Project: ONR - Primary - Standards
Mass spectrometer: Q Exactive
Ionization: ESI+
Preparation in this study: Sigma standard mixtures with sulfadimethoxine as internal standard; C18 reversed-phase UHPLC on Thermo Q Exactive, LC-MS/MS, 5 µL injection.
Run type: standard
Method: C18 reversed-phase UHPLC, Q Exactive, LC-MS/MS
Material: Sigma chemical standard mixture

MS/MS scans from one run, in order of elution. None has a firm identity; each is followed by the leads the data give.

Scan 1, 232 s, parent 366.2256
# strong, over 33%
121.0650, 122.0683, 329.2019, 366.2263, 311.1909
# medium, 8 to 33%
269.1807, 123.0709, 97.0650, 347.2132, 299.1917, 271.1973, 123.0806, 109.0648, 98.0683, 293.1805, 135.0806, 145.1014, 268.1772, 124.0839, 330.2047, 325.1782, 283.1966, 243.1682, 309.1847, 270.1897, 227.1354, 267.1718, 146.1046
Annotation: Formula: undetermined. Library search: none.

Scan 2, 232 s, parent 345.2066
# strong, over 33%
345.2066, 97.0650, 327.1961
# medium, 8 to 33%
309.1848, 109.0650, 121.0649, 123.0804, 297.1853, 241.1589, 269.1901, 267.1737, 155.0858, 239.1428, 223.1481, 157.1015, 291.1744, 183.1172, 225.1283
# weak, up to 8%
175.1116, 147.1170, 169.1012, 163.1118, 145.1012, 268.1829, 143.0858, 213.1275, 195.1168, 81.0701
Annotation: Tentatively Anecortave, CC12CCC(=O)C=C1CCC1C2=CCC2(C)C1CCC2(O)C(=O)CO or a related isomer (C21H28O4, [M+H]+). Class: Steroids and steroid derivatives. (p = 0.51).
Chance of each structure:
- Anecortave, CC12CCC(=O)C=C1CCC1C2=CCC2(C)C1CCC2(O)C(=O)CO as [M+H]+, p=0.32
- CC12CCC(=O)C=C1CCC1C2C(O)CC2(C)C1CCC21OCC1=O as [M+H]+, p=0.21
- 18-Deoxyaldosterone, CC12CCC(=O)C=C1CCC1C2C2CC3(CO2)C(C(=O)CO)CCC13 as [M+H]+, p=0.08
- Hydrocortisone, CC12CCC(=O)C=C1CCC1C2C(O)CC2(C)C1CCC2(O)C(=O)CO as [M+H-H2O]+, p=0.08
- something else, p=0.31
Annotated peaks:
- 81.0701 C6H9+
- 97.0650 C6H9O+
- 109.0650 C7H9O+
- 121.0649 C8H9O+
- 123.0804 C8H11O+
- 143.0858 C11H11+
- 145.1012 C11H13+
- 147.1170 C11H15+
- 155.0858 C12H11+
- 157.1015 C12H13+
- 163.1118 C11H15O+
- 169.1012 C13H13+
- 175.1116 C12H15O+
- 183.1172 C14H15+
- 195.1168 C15H15+
- 213.1275 C15H17O+
- 223.1481 C17H19+
- 225.1283 C16H17O+
- 239.1428 C17H19O+
- 241.1589 C17H21O+
- 267.1737 C19H23O+ (C2H6O3 lost)
- 268.1829 C19H24O+•
- 269.1901 C19H25O+ (C2H4O3 lost)
- 291.1744 C21H23O+ (3 H2O lost)
- 297.1853 C20H25O2+ (CH4O2 lost)
- 309.1848 C21H25O2+ (2 H2O lost)
- 327.1961 C21H27O3+ (H2O lost)
- 345.2066 C21H29O4+ precursor

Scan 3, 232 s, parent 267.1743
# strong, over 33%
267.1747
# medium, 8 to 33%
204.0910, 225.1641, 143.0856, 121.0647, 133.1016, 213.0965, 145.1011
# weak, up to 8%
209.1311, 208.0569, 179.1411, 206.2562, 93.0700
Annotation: Best ion formula, uncertain: C19H23O+. The call may need more than this one scan. (p = 0.58).
Annotated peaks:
- 93.0700 C7H9+
- 121.0647 C8H9O+
- 133.1016 C10H13+
- 143.0856 C11H11+
- 145.1011 C11H13+
- 225.1641 C17H21+ (C2H2O lost)
- 267.1747 C19H23O+ precursor

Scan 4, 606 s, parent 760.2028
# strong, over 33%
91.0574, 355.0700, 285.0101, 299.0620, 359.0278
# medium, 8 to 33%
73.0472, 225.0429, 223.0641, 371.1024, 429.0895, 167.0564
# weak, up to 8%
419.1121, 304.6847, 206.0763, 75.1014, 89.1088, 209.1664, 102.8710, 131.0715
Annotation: Likely siloxane background ion. (p = 0.95)

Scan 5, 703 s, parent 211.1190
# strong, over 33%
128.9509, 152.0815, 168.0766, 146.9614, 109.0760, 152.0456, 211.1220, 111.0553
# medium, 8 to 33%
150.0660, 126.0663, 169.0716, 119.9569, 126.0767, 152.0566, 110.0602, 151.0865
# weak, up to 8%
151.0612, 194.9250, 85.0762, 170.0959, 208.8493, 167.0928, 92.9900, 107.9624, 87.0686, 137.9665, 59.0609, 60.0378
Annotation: Best ion formula, uncertain: C9H15N4O2+. This ion alone may not settle the call. (p = 0.71).
Annotated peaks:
- 59.0609 C2H7N2+
- 85.0762 C4H9N2+
- 109.0760 C6H9N2+
- 110.0602 C6H8NO+
- 111.0553 C5H7N2O+
- 126.0663 C5H8N3O+ (C4H7NO lost)
- 150.0660 C7H8N3O+ (C2H7NO lost)
- 151.0612 C6H7N4O+ (C3H8O lost)
- 151.0865 C8H11N2O+ (CH4N2O lost)
- 152.0456 C6H6N3O2+ (C3H9N lost)
- 152.0815 C7H10N3O+ (C2H5NO lost)
- 167.0928 C7H11N4O+ (C2H4O lost)
- 168.0766 C7H10N3O2+ (C2H5N lost)
- 169.0716 C6H9N4O2+ (C3H6 lost)

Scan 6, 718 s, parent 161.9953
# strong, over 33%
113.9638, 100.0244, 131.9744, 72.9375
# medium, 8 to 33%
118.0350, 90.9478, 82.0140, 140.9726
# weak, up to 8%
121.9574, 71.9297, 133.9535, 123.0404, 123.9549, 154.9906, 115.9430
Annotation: Likely inorganic or metal-containing ion. (p = 0.80)
